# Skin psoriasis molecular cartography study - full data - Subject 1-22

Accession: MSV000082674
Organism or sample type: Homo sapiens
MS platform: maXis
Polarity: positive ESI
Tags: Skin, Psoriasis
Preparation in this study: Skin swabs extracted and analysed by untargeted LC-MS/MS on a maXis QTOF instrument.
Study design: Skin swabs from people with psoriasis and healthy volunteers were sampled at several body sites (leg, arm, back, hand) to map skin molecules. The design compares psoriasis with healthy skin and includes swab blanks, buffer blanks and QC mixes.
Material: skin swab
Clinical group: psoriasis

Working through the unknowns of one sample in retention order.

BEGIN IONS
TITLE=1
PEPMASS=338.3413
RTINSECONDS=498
338.3416 999 precursor
321.3161 137 C22H41O+
303.3037 66 C22H39+
114.0916 33 C6H12NO+
97.1003 26 C7H13+
95.0863 26 C7H11+
268.2651 26 C17H34NO+
322.3199 25
125.1327 21 C9H17+
170.1534 20 C10H20NO+
184.1693 19 C11H22NO+
111.1153 18
107.0835 16
163.1494 16
123.1188 14
142.1208 13
191.1803 13
304.3065 13
END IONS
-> Tentatively the lipid FA 22:1 amide (C22H43NO, [M+H]+). Estimated probability 0.61.

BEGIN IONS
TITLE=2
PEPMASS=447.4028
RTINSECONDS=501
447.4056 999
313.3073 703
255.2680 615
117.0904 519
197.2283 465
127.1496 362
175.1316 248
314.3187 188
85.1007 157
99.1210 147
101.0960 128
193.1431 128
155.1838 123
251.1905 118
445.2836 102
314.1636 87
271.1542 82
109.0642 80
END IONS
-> Ion formula probably C26H55O5+. A better scan would help confirm this.

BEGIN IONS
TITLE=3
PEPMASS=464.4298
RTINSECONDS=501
447.4030 999 C26H55O5+
448.4115 353
255.2682 223 C17H35O+
313.3138 211
197.2304 95
127.1437 74
449.4140 64
436.0895 47
231.2073 44
117.0887 41
139.1107 41 C9H15O+
255.2297 41 C16H31O2+
141.1604 38
175.1309 37
113.1305 36
256.2729 35
440.8413 31
251.1877 28
END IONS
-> Ion C26H58NO5+, likely [M+NH4]+ of C26H54O5; structure open. A better scan would help confirm this. Estimated probability 0.71.
Possible structures for C26H54O5 [M+NH4]+ (probability): 0.31 2-[2-[2-(2-octadecoxyethoxy)ethoxy]ethoxy]ethanol, CCCCCCCCCCCCCCCCCCOCCOCCOCCOCCO; 0.69 something else

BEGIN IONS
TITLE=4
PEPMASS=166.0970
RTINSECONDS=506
166.0970 999 precursor
124.0867 265 C6H10N3+
148.0835 93
107.0908 85
128.8996 66
END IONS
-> Ion C8H12N3O+, likely [M+H]+ of C8H11N3O; structure open. Estimated probability 0.85.
Possible structures for C8H11N3O [M+H]+ (probability): 0.07 CC(=O)Nc1ccc(C)c(N)n1 (in silico); 0.03 CC(=O)Nc1nc(N)ccc1C (in silico); 0.03 CC(=O)Nc1cc(C)cc(N)n1 (in silico); 0.87 something else

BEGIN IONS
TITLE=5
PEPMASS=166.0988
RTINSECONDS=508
166.0984 999 precursor
124.0868 291 C6H10N3+
106.0666 51
END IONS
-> Ion C8H12N3O+, likely [M+H]+ of C8H11N3O; structure open. A better scan would help confirm this. Estimated probability 0.81.

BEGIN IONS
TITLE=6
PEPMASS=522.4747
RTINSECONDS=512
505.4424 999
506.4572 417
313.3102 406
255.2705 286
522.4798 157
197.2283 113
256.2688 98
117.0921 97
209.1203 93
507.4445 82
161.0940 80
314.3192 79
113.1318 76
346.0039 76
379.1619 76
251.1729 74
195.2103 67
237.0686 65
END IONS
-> Low-mass fragments fit 117.0921 C6H13O2+, 113.1318 C8H17+. No confident formula. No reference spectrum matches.

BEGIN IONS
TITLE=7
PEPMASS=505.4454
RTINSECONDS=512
313.3089 999 C20H41O2+
255.2687 918 C17H35O+
505.4424 913 precursor
197.2277 615 C14H29+
117.0899 352 C6H13O2+
314.3112 326
251.1864 284 C12H27O5+
101.0969 209 C6H13O+
127.1497 207
256.2712 178
141.1627 169 C10H21+
175.1369 154
371.3549 144
99.1144 132
113.1287 127
139.1475 106 C10H19+
198.2261 103
116.0747 82
END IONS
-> Ion formula probably C29H61O6+. Estimated probability 0.55.
Possible structures for C29H60O6 [M+H]+ (probability): 0.14 CCCCCCCCCCCCCCOCC(C)OCC(C)OCC(C)OCC(C)OCC(C)O (in silico); 0.86 something else

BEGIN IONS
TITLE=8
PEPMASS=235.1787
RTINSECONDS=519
235.1813 999 precursor
86.0961 139 C5H12N+
177.0934 26
219.1662 21
206.1273 19
END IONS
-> Ion C14H23N2O+, likely [M+H]+ of C14H22N2O; structure open. Estimated probability 0.80.

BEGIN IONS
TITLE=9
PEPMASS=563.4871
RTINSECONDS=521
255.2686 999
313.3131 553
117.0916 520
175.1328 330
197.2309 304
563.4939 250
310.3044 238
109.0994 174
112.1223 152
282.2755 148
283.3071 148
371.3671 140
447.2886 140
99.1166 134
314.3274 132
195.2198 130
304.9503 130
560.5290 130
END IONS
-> Ion formula C32H67O7+; adduct and structure open. A better scan would help confirm this.

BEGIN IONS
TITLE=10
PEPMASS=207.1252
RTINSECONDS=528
207.1249 999 precursor
166.0981 346 C8H12N3O+
165.1105 304
148.0856 80 C8H10N3+
167.1010 63
END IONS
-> Ion formula probably C10H15N4O+. Estimated probability 0.90.

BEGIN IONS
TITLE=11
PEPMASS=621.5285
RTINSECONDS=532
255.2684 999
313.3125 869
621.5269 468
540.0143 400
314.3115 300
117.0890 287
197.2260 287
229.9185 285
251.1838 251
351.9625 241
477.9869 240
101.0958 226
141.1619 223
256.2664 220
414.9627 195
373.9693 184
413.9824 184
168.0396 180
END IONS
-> Ion formula probably C35H73O8+. A better scan would help confirm this. Much of the strong signal is not assigned to this ion.

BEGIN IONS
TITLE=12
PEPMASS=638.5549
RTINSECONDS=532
638.5557 999 precursor
313.3107 562 C20H41O2+
621.5332 472 C35H73O8+
255.2664 245 C17H35O+
117.0913 222 C6H13O2+
622.5308 158
175.1303 124
233.1705 116
197.2286 116
371.3520 64
85.1016 59 C6H13+
256.2701 58
623.5355 58
193.0891 58
291.2249 56
249.1459 52
113.1365 48
451.0619 48
END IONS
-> Ion formula probably C35H76NO8+. Another ion of the same compound would help confirm this. Estimated probability 0.71.

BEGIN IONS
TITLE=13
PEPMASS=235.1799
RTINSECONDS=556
235.1813 999 precursor
86.0976 123 C5H12N+
87.1018 28
104.0060 14
191.0148 14
169.0329 12
153.1028 10 C8H13N2O+
END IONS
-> Ion C14H23N2O+, likely [M+H]+ of C14H22N2O; structure open. Class: Benzene and substituted derivatives. A better scan would help confirm this. Estimated probability 0.92.

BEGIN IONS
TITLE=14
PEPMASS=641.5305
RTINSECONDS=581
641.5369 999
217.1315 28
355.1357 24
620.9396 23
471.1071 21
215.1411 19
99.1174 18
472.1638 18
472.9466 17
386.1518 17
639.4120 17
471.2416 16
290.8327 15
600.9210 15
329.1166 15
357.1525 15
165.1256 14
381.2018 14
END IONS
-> Ion formula probably C38H73O7+. A better scan would help confirm this.

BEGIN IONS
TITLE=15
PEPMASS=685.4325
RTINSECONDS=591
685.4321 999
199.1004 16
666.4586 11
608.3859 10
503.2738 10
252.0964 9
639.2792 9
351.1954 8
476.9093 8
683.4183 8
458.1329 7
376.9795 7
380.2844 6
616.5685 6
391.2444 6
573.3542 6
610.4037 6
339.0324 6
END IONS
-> Ion formula probably C42H63NaO4P+. Another ion of the same compound would help confirm this.
